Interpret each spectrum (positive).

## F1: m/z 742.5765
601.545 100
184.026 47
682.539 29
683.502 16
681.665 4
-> Tentative composition C42H81NO7P+. RT = 20.1 min

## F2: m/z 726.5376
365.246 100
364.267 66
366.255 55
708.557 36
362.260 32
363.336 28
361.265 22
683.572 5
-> Tentative composition C41H75NO7P+. The selected precursor is its M+2 isotope peak. RT = 20.4 min

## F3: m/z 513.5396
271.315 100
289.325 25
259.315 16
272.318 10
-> Likely inorganic or metal-containing ion. This scan alone may not settle the call. Confidence 0.78. RT = 19.8 min

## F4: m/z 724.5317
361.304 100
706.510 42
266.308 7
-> Tentative composition C41H75NO7P+. Confidence 0.60. RT = 20.3 min

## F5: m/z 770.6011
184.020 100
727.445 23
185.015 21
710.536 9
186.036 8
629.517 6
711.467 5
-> Tentative composition C44H83NO7P+. The selected precursor is its M+2 isotope peak. RT = 20.2 min

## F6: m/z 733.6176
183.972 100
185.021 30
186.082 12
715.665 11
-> Tentative composition C41H84N2O6P+. The selected precursor is its M+2 isotope peak. RT = 20.6 min

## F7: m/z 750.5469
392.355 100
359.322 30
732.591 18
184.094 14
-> Likely the lipid PE 38:4 (C43H78NO8P, [M+H-H2O]+). Confidence 0.84. RT = 21.0 min

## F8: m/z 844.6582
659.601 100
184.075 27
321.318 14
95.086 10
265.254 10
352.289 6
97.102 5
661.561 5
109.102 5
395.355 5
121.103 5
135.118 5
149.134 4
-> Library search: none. No confident formula. Fragments with one fitting formula: 109.102 C8H13+, 97.102 C7H13+, 95.086 C7H11+. RT = 20.9 min

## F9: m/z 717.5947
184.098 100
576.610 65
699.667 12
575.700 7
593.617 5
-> A weak lead: PE-Cer 38:1;O2, C40H81N2O6P, [M+H]+. This scan alone may not settle the call. Confidence 0.69. RT = 19.6 min

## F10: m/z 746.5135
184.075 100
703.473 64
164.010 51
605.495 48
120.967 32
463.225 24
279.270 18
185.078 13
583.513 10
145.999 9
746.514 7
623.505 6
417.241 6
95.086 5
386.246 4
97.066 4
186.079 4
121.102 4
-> Assigned ions: 703.473 C39H69NaO7P+, 583.513 C39H67O3+, 463.225 C23H37NaO6P+, 279.270 C19H35O+, 164.010 C2H8NNaO4P+, 145.999 C2H6NNaO3P+. Tentative composition C41H74NNaO7P+. Likely class: Glycerophospholipids. Confidence 0.72. RT = 20.3 min

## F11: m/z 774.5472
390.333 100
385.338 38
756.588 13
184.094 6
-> The ion is C45H77NO7P+. This scan alone may not settle the call. RT = 20.0 min

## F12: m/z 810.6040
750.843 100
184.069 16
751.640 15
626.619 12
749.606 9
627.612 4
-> Tentative composition C46H85NO8P+. This scan alone may not settle the call. Much of the strong signal is not assigned to this ion. RT = 20.8 min

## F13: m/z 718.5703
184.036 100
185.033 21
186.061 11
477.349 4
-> Tentative composition C40H79NO7P+. The selected precursor is its M+2 isotope peak. RT = 19.7 min

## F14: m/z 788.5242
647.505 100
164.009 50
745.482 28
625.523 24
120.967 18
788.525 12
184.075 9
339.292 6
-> Fragments: 745.482 C41H71NaO8P+, 625.523 C41H69O4+, 339.292 C21H39O3+, 164.009 C2H8NNaO4P+. Tentative composition C43H76NNaO8P+. Likely class: Glycerophospholipids. Confidence 0.84. RT = 19.5 min

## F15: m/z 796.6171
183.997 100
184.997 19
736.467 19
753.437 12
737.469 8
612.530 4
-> Tentative composition C46H85NO7P+. The selected precursor is its M+2 isotope peak. RT = 20.3 min

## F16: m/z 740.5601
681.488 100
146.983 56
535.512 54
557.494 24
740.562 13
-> Assigned ions: 681.488 C37H71NaO7P+, 146.983 C2H5NaO4P+. A weak lead: PC O-32:1, C40H80NO7P, [M+Na]+. Confidence 0.55. RT = 20.1 min

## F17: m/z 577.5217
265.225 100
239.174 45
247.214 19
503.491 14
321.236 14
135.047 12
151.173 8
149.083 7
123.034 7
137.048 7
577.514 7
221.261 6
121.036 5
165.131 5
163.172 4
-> The ion is C37H69O4+. This scan alone may not settle the call. Much of the strong signal is not assigned to this ion. RT = 21.0 min

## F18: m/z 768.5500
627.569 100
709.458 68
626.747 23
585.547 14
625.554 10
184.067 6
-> Tentative composition C43H77NO8P+. The selected precursor is its M+2 isotope peak. RT = 19.5 min

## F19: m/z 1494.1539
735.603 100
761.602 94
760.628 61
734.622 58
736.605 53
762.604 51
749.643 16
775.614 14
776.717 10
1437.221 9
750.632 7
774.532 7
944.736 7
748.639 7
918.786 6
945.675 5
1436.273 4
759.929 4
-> Tentative composition C80H164N2NaO16P2+. This ion alone may not settle the call. Much of the strong signal is not assigned to this ion. RT = 20.5 min

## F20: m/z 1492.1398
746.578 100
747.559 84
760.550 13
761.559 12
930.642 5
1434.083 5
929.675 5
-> Tentative composition C82H161N2O16P2+. This ion alone may not settle the call. Much of the strong signal is not assigned to this ion. RT = 19.7 min

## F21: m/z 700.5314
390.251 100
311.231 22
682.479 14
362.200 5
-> Tentative composition C39H75NO7P+. RT = 20.5 min

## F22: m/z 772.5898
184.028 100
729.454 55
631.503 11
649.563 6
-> The ion is C43H83NO8P+. This scan alone may not settle the call. RT = 20.2 min

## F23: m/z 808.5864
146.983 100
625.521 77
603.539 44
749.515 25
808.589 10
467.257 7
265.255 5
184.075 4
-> Assigned ions: 603.539 C39H71O4+, 146.983 C2H5NaO4P+. C44H84NNaO8P+; most likely C44H84NO8P as [M+Na]+. No structure assigned. Likely class: Glycerophospholipids. Confidence 0.70. RT = 20.8 min

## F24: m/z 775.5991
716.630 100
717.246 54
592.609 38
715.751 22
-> Tentative composition C42H84N2O8P+. RT = 19.6 min

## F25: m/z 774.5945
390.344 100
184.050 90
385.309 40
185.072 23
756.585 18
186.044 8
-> Tentative composition C46H80NO8+. This scan alone may not settle the call. Much of the strong signal is not assigned to this ion. RT = 19.9 min

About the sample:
Organism or sample type: Homo sapiens
Mass spectrometer: LTQ Orbitrap Velos
Sample: treatment: GFP plasmid; material: cells; time: 48 h; strain: HEK293T
Dataset: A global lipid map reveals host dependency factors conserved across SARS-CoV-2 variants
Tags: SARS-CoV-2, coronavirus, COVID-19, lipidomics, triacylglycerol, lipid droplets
